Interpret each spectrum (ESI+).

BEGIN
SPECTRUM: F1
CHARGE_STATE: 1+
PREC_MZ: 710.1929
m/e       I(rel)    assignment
386.0865  999       C19H16NO8+
369.0593  739       C19H13O8+
325.0687  248
85.0288   161       C4H5O2+
334.6809  135
334.7218  124
299.0546  119       C16H11O6+
82.9170   61
97.0287   54        C5H5O2+
211.9338  51
END
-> Best ion formula, uncertain: C31H36NO18+. (p = 0.82). Eluted at 227 s.

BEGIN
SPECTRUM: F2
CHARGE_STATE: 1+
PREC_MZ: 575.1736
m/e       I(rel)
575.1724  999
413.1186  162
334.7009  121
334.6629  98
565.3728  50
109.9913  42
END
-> Best ion formula, uncertain: C26H32NaO13+. A better scan would help confirm this. Eluted at 234 s.

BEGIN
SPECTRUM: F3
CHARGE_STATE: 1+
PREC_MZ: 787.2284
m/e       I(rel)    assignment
317.0652  999       C16H13O7+
85.0289   127       C4H5O2+
463.1234  112       C22H23O11+
145.0495  63        C6H9O4+
127.0390  43        C6H7O3+
END
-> Ion C34H43O21+, likely [M+H]+ of C34H42O21; structure open. Class: Flavonoids. (p = 0.99). Eluted at 237 s.
Ranked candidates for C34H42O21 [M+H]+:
  COc1cc(-c2oc3cc(OC4OC(C)C(O)C(O)C4O)cc(O)c3c(=O)c2OC2OC(CO)C(O)C(O)C2OC2OC(CO)C(O)C(O)C2O)ccc1O: 13%
  none of these: 87%

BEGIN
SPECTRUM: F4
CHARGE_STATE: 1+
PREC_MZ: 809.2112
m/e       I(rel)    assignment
663.1525  999       C28H32NaO17+
809.2099  639       C34H42NaO21+ precursor
347.0949  490       C12H20NaO10+
715.9657  61
490.5772  53
256.1516  49
285.3295  47
66.9969   44
END
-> Ion C34H42NaO21+, likely [M+Na]+ of C34H42O21; structure open. Class: Flavonoids. (p = 0.82). Eluted at 237 s.

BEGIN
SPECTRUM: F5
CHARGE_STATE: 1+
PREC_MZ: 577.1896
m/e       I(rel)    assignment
577.1884  999       C26H34NaO13+ precursor
380.1077  325       C16H21NaO9+•
415.1376  158       C20H24NaO8+
218.0541  109       C10H11NaO4+•
217.0467  95        C10H10NaO4+
491.8470  21
132.1738  20
87.9592   18
88.9128   18
53.9114   17
END
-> Ion C26H34NaO13+, likely [M+Na]+ of C26H34O13; structure open. (p = 0.72). Eluted at 243 s.
Ranked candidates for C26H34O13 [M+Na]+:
  COc1cc(C(O)C(CO)Oc2c(OC)cc(C=CCO)cc2OC2OC(CO)C(O)C(O)C2O)ccc1O: 14%
  none of these: 86%

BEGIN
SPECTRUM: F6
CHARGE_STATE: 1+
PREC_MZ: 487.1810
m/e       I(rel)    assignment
333.0785  999
221.1170  864       C13H17O3+
191.1063  798       C12H15O2+
147.0436  546       C9H7O2+
335.0951  437
127.0390  429       C6H7O3+
239.1276  309       C13H19O4+
175.1112  297       C12H15O+
203.1054  189
161.0954  158       C11H13O+
END
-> Best ion formula, uncertain: C22H31O12+. (p = 0.82). Eluted at 245 s.

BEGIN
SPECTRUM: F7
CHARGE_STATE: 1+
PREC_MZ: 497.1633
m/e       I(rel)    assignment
497.1631  999       C21H30NaO12+ precursor
335.1094  402       C15H20NaO7+
289.0524  25        C9H14NaO9+
365.1219  19        C16H22NaO8+
226.1546  16
END
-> Best ion formula, uncertain: C21H30NaO12+. (p = 0.73). Eluted at 245 s.
Ranked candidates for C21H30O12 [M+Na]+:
  O=C(CCc1ccccc1)OC1C(OC2(CO)OC(CO)C(O)C2O)OC(CO)C(O)C1O: 16%
  O=C(CCc1ccccc1)OC1C(O)C(CO)OC(OC2(CO)OC(CO)C(O)C2O)C1O: 8%
  none of these: 76%

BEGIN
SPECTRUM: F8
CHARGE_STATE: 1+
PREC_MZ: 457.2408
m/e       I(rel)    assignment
457.2389  999       C21H38NaO9+ precursor
413.1774  151       C18H30NaO9+ loss of C3H8
334.6562  47
334.6949  46
289.0520  45        C9H14NaO9+
209.0445  35        C10H9O5+
371.1689  27
278.2807  24
203.0522  21        C6H12NaO6+
55.0355   19
END
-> Ion C21H38NaO9+, likely [M+Na]+ of C21H38O9; structure open. A better scan would help confirm this. (p = 0.93). Eluted at 245 s.

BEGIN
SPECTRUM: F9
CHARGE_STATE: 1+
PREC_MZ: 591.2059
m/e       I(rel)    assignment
591.2036  999       C27H36NaO13+ precursor
232.0701  190       C11H13NaO4+•
429.1518  160       C21H26NaO8+
351.1045  141       C15H20NaO8+
365.1200  119       C16H22NaO8+
219.0622  38        C10H12NaO4+
175.0360  31        C8H8NaO3+
147.0437  24        C9H7O2+
381.1191  24        C18H21O9+
273.7635  17
END
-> [M+Na]+ of C27H36O13; a weak lead is Citrusin B, COc1cc(C(O)C(CO)Oc2c(OC)cc(C=CCO)cc2OC)ccc1OC1OC(CO)C(O)C(O)C1O or something close to it. Class: Lignan glycosides. (p = 0.59). Eluted at 247 s.
Ranked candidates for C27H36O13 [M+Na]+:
  Citrusin B, COc1cc(C(O)C(CO)Oc2c(OC)cc(C=CCO)cc2OC)ccc1OC1OC(CO)C(O)C(O)C1O: 59%
  none of these: 41%

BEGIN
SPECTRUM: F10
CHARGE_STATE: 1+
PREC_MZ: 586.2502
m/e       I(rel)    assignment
209.0805  999       C11H13O4+
181.0857  186       C10H13O3+
177.0540  176       C10H9O3+
149.0595  150       C9H9O2+
191.0698  95        C11H11O3+
161.0595  74        C10H9O2+
153.0905  65        C9H13O2+
193.0856  62        C11H13O3+
93.0337   42        C6H5O+
334.6965  41
END
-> [M+NH4]+ of C27H36O13; a weak lead is Citrusin B, COc1cc(C(O)C(CO)Oc2c(OC)cc(C=CCO)cc2OC)ccc1OC1OC(CO)C(O)C(O)C1O or something close to it. (p = 0.52). Eluted at 248 s.
Ranked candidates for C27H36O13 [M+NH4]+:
  Citrusin B, COc1cc(C(O)C(CO)Oc2c(OC)cc(C=CCO)cc2OC)ccc1OC1OC(CO)C(O)C(O)C1O: 30%
  Guaiacylglycerol beta-sinapyl ether 7-O-glucoside, COc1cc(C(OC2OC(CO)C(O)C(O)C2O)C(CO)Oc2c(OC)cc(C=CCO)cc2OC)ccc1O: 11%
  COc1cc(C(O)C(CO)Oc2c(OC)cc(C=CCOC3OC(CO)C(O)C(O)C3O)cc2OC)ccc1O: 3%
  none of these: 56%

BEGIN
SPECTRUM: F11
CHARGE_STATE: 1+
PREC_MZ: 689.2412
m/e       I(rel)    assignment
689.2396  999       C32H42NaO15+ precursor
205.0469  581       C9H10NaO4+
429.1503  121       C21H26NaO8+
334.6811  98
670.4723  84
492.1588  76        C22H29NaO11+•
334.7202  71
82.9113   71
157.8867  67
END
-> Ion C32H42NaO15+, likely [M+Na]+ of C32H42O15; structure open. A better scan would help confirm this. (p = 0.76). Eluted at 250 s.

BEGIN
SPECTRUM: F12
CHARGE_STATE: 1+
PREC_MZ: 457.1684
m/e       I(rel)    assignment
457.1674  999       C19H30NaO11+ precursor
413.1771  302       C18H30NaO9+ loss of CO2
398.0646  128
371.1674  44        C16H28NaO8+ loss of C3H2O3
322.0499  37
287.0379  24        C9H12NaO9+
209.1145  17        C10H18NaO3+
193.1198  12        C10H18NaO2+
END
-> Ion C19H30NaO11+, likely [M+Na]+ of C19H30O11; structure open. (p = 0.85). Eluted at 251 s.

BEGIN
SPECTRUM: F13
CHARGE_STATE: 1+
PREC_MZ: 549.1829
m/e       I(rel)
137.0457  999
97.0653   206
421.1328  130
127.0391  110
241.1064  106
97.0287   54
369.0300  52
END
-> Best ion formula, uncertain: C23H33O15+. A better scan would help confirm this. Eluted at 251 s.

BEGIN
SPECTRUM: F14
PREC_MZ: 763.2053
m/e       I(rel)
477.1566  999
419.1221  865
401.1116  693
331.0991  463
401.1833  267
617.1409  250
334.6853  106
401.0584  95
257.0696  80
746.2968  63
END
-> Best ion formula, uncertain: C33H40NaO19+. A better scan would help confirm this. Eluted at 251 s.

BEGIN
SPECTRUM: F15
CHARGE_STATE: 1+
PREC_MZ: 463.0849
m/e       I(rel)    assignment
419.0940  999       C18H20NaO10+ loss of CO2
463.0841  896       C19H20NaO12+ precursor
377.0834  677       C16H18NaO9+ loss of C3H2O3
215.0311  521       C10H8NaO4+
381.0871  154
401.0825  71
334.6695  62
377.0378  56
317.0650  53
END
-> Ion C19H20NaO12+, likely [M+Na]+ of C19H20O12; structure open. (p = 0.83). Eluted at 252 s.

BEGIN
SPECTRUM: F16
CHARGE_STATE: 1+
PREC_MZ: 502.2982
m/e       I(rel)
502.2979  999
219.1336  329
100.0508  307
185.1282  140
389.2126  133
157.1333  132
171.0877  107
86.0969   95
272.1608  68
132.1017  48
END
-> Composition C23H45NNaO9+; not identified further. Another ion of the same compound would help confirm this. Eluted at 263 s.

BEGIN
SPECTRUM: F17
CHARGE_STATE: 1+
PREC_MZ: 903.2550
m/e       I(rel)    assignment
147.0438  999       C9H7O2+
287.0542  335       C15H11O6+
177.0542  249       C10H9O3+
303.0481  231
334.6857  71
291.0845  66
746.2032  65
82.9119   58
449.1065  57        C21H21O11+
288.0564  51
END
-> [M+H]+ of C42H46O22; a weak lead is CC1OC(Oc2cc(O)c3c(=O)c(OC4OC(COC(=O)C=Cc5ccc(O)cc5)C(O)C(O)C4OC4OC(C)C(O)C(O)C4O)c(-c4ccc(O)c(O)c4)oc3c2)C(O)C(O)C1O or something close to it. Class: Flavonoids. (p = 0.52). Eluted at 263 s.
Ranked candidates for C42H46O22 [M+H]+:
  CC1OC(OCC2OC(Oc3c(-c4ccc(O)c(O)c4)oc4cc(OC5OC(C)C(O)C(O)C5O)cc(O)c4c3=O)C(O)C(O)C2OC(=O)C=Cc2ccc(O)cc2)C(O)C(O)C1O: 19%
  CC1OC(Oc2cc(O)c3c(=O)c(OC4OC(COC(=O)C=Cc5ccc(O)cc5)C(O)C(O)C4OC4OC(C)C(O)C(O)C4O)c(-c4ccc(O)c(O)c4)oc3c2)C(O)C(O)C1O: 12%
  Sarmenoside II, CC1OC(Oc2cc(O)c3c(=O)c(OC4OC(C)C(O)C(O)C4OC4OC(COC(=O)C=Cc5ccc(O)cc5)C(O)C(O)C4O)c(-c4ccc(O)c(O)c4)oc3c2)C(O)C(O)C1O: 3%
  none of these: 66%

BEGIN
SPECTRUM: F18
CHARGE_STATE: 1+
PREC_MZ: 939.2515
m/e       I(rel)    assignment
507.1467  999
379.0992  475       C16H20NaO9+
939.2511  334       C43H48NaO22+ precursor
793.1937  113       C37H38NaO18+
END
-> [M+Na]+ of C43H48O22; a weak lead is COc1cc(C=CC(=O)OCC2OC(OC3C(O)C(C)OC(Oc4cc(O)c5c(=O)c(OC6OC(C)C(O)C(O)C6O)c(-c6ccc(O)cc6)oc5c4)C3O)C(O)C(O)C2O)ccc1O or something close to it. Class: Flavonoids. (p = 0.52). Eluted at 270 s.
Ranked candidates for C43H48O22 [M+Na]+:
  COc1cc(C=CC(=O)OCC2OC(OC3C(O)C(C)OC(Oc4cc(O)c5c(=O)c(OC6OC(C)C(O)C(O)C6O)c(-c6ccc(O)cc6)oc5c4)C3O)C(O)C(O)C2O)ccc1O: 13%
  COc1cc(C=CC(=O)OCC2OC(OC3C(Oc4cc(O)c5c(=O)c(OC6OC(C)C(O)C(O)C6O)c(-c6ccc(O)cc6)oc5c4)OC(C)C(O)C3O)C(O)C(O)C2O)ccc1O (in silico): 3%
  none of these: 84%

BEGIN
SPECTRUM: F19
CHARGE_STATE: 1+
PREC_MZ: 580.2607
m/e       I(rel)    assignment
136.0615  999
428.1406  950       C15H26NO13+
83.0860   465       C6H11+
410.1303  188       C15H24NO12+
384.1510  187       C14H26NO11+
222.0988  129
366.1412  122       C14H24NO10+
348.1292  106       C14H22NO9+
213.0753  90        C10H13O5+
204.0880  70
END
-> Composition C25H42NO14+; not identified further. A better scan would help confirm this. (p = 0.95). Eluted at 272 s.

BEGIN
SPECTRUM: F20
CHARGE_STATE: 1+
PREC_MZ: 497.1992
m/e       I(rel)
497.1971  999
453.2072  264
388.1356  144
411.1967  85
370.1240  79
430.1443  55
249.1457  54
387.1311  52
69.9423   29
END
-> Composition C22H34NaO11+; not identified further. A better scan would help confirm this. Eluted at 273 s.

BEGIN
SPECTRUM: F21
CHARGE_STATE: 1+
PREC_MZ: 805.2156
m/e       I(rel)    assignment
373.1103  999       C14H22NaO10+
245.0629  394       C8H14NaO7+
659.1585  168       C29H32NaO16+
805.2119  142       C35H42NaO20+ precursor
370.7329  77
661.0123  77
567.3658  64
158.9284  62
END
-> Ion C35H42NaO20+, likely [M+Na]+ of C35H42O20; structure open. Class: Flavonoids. (p = 0.74). Eluted at 273 s.
Ranked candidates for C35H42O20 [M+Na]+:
  Kaempferol 3-rhamnosyl-(6''-acetyl)galactoside 7-rhamnoside, CC(=O)OCC1OC(Oc2c(-c3ccc(O)cc3)oc3cc(OC4OC(C)C(O)C(O)C4O)cc(O)c3c2=O)C(O)C(O)C1OC1OC(C)C(O)C(O)C1O: 14%
  CC(=O)OC1C(C)OC(Oc2c(-c3ccc(O)cc3)oc3cc(OC4OC(C)C(O)C(O)C4O)cc(O)c3c2=O)C(OC2OC(CO)C(O)C(O)C2O)C1O: 6%
  CC(=O)OCC1OC(Oc2c(-c3ccc(O)cc3)oc3cc(OC4OC(C)C(O)C(O)C4O)cc(O)c3c2=O)C(OC2OC(C)C(O)C(O)C2O)C(O)C1O: 5%
  none of these: 75%

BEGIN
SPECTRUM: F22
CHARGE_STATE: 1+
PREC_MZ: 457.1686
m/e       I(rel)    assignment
457.1673  999       C19H30NaO11+ precursor
413.1776  217       C18H30NaO9+ loss of CO2
371.1677  35        C16H28NaO8+ loss of C3H2O3
137.0456  9
227.0527  9         C8H12NaO6+
END
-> Best ion formula, uncertain: C19H30NaO11+. A better scan would help confirm this. (p = 0.79). Eluted at 275 s.

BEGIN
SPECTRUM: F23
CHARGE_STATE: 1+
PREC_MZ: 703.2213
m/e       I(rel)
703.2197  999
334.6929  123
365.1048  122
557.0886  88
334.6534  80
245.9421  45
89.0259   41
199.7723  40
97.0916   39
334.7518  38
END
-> Best ion formula, uncertain: C32H40NaO16+. Eluted at 279 s.

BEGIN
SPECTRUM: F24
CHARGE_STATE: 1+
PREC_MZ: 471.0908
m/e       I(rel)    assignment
471.0892  999       C21H20NaO11+ precursor
147.0437  286       C9H7O2+
185.0415  228       C6H10NaO5+
309.0364  125       C15H10NaO6+
308.0286  28
367.2091  26
85.0288   22        C4H5O2+
237.8909  17
165.0911  17        C10H13O2+
191.1518  15
END
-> [M+Na]+ of C21H20O11; probably Kaempferol-3-O-glucoside, O=c1c(OC2OC(CO)C(O)C(O)C2O)c(-c2ccc(O)cc2)oc2cc(O)cc(O)c12 or a near isomer. (p = 0.71). Eluted at 283 s.
Ranked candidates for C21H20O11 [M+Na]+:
  Kaempferol-3-O-glucoside, O=c1c(OC2OC(CO)C(O)C(O)C2O)c(-c2ccc(O)cc2)oc2cc(O)cc(O)c12: 71%
  none of these: 29%

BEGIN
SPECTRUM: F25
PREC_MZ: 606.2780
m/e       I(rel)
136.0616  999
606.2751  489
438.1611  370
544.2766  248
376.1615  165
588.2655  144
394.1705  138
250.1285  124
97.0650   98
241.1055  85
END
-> Low-mass fragments fit 97.0650 C6H9O+. No formula scored well. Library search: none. Eluted at 283 s.

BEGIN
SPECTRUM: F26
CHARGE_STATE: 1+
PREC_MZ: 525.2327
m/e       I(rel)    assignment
289.0525  999       C9H14NaO9+
525.2285  340       C24H38NaO11+ precursor
141.0908  195       C8H13O2+
123.0804  97        C8H11O+
81.0704   55        C6H9+
85.0653   55        C5H9O+
259.1679  53        C15H24NaO2+
97.0649   52        C6H9O+
245.0626  45        C8H14NaO7+
143.0850  41        C11H11+
END
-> Ion C24H38NaO11+, likely [M+Na]+ of C24H38O11; structure open. A better scan would help confirm this. (p = 0.83). Eluted at 288 s.

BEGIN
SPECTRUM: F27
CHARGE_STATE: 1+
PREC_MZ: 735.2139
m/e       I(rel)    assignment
287.0544  999       C15H11O6+
141.0545  156       C7H9O3+
159.0645  136       C7H11O4+
127.0389  67        C6H7O3+
433.1103  63
123.0441  62        C7H7O2+
97.0287   55        C5H5O2+
285.0954  50
END
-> Ion C34H39O18+, likely [M+H]+ of C34H38O18; structure open. (p = 0.72). Eluted at 290 s.

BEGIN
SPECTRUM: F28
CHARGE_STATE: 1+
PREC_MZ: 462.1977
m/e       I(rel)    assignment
229.1066  999       C11H17O5+
247.1171  980       C11H19O6+
85.0652   660       C5H9O+
127.0389  582       C6H7O3+
145.0493  294       C6H9O4+
57.0706   214       C4H9+
109.0285  189       C6H5O2+
97.0287   178       C5H5O2+
85.0288   166       C4H5O2+
69.0341   74        C4H5O+
END
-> Best ion formula, uncertain: C20H32NO11+. (p = 0.51). Eluted at 290 s.

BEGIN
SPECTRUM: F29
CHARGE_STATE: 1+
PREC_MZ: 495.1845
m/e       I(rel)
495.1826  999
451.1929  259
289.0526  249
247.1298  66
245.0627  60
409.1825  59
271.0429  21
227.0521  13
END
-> Formula candidates: C22H32NaO11+ (score 0.28, explains 94%). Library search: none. Eluted at 291 s.

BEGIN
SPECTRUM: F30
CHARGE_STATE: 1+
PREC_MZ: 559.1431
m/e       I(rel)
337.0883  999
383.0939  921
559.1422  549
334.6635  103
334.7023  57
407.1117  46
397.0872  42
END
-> Best ion formula, uncertain: C27H27O13+. A better scan would help confirm this. Eluted at 291 s.

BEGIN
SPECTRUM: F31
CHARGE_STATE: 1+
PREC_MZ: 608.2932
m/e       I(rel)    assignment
136.0616  999
456.1715  679       C17H30NO13+
83.0860   336       C6H11+
438.1612  212       C17H28NO12+
394.1717  123       C16H28NO10+
376.1605  115       C16H26NO9+
250.1292  115       C10H20NO6+
412.1820  112       C16H30NO11+
97.0651   111       C6H9O+
241.1064  77        C12H17O5+
END
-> Best ion formula, uncertain: C27H46NO14+. A better scan would help confirm this. (p = 0.50). Eluted at 292 s.

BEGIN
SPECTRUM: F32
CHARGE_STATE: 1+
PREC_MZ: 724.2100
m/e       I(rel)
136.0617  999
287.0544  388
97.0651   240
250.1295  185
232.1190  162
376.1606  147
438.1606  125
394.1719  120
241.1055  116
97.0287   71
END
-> Low-mass fragments fit 97.0651 C6H9O+, 97.0287 C5H5O2+. No formula scored well. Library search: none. Eluted at 292 s.

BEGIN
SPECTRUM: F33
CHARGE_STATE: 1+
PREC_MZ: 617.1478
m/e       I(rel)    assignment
331.0994  999       C12H20NaO9+
617.1468  330       C27H30NaO15+ precursor
203.0520  140       C6H12NaO6+
151.0363  48        C6H8NaO3+
END
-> [M+Na]+ of C27H30O15; probably kaempferol-3-O-rutinoside, CC1OC(OCC2OC(Oc3c(-c4ccc(O)cc4)oc4cc(O)cc(O)c4c3=O)C(O)C(O)C2O)C(O)C(O)C1O or a near isomer. (p = 0.79). Eluted at 293 s.
Ranked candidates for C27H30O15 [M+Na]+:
  kaempferol-3-O-rutinoside, CC1OC(OCC2OC(Oc3c(-c4ccc(O)cc4)oc4cc(O)cc(O)c4c3=O)C(O)C(O)C2O)C(O)C(O)C1O: 21%
  Datiscetin-3-O-rutinoside, CC1OC(OCC2OC(Oc3c(-c4ccccc4O)oc4cc(O)cc(O)c4c3=O)C(O)C(O)C2O)C(O)C(O)C1O: 6%
  none of these: 73%

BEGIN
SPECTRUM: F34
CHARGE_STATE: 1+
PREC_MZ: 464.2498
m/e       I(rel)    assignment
105.0185  999       C3H5O4+
83.0860   741       C6H11+
127.0390  382       C6H7O3+
249.0602  356       C9H13O8+
145.0494  347       C6H9O4+
231.0497  332       C9H11O7+
85.0289   240       C4H5O2+
97.0287   125       C5H5O2+
87.0080   76        C3H3O3+
135.1168  69        C10H15+
END
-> Ion C21H38NO10+, likely [M+NH4]+ of C21H34O10; structure open. (p = 0.90). Eluted at 296 s.

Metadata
Species: Eryngium yuccifolium
Mass spectrometer: Orbitrap Fusion
Setting: botanical garden, adult live plants
Material: flower
Project: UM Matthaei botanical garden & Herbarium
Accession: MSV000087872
